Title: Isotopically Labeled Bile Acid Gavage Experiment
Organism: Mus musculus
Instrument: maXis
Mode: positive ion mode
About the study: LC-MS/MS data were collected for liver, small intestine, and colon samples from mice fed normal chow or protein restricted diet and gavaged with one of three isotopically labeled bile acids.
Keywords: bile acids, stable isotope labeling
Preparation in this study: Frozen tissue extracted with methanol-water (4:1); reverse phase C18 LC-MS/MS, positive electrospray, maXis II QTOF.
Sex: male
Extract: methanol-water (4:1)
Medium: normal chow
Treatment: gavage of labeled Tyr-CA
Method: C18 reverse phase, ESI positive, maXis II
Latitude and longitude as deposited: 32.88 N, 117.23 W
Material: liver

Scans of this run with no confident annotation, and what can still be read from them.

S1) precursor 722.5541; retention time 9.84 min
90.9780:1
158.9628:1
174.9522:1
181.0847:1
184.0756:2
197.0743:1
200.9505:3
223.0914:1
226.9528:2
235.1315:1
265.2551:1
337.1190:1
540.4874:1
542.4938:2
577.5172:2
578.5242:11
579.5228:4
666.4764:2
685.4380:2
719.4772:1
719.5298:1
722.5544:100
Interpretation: Ion formula probably C42H76NO8+. This scan alone may not settle the call.

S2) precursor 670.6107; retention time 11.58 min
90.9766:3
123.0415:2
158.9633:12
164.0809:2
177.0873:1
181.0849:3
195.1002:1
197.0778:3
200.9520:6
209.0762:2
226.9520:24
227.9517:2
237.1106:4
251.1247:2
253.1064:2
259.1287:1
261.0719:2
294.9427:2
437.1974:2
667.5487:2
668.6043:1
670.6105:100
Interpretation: Composition C42H81NNaO3+; not identified further. Another ion of the same compound would help confirm this.

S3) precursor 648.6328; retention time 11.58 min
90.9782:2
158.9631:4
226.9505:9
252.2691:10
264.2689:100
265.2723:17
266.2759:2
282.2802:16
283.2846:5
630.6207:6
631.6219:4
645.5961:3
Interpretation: A weak lead: Cer 42:2;O2, C42H81NO3, [M+H]+.
Fragment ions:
264.2689 C18H34N+
252.2691 C17H34N+
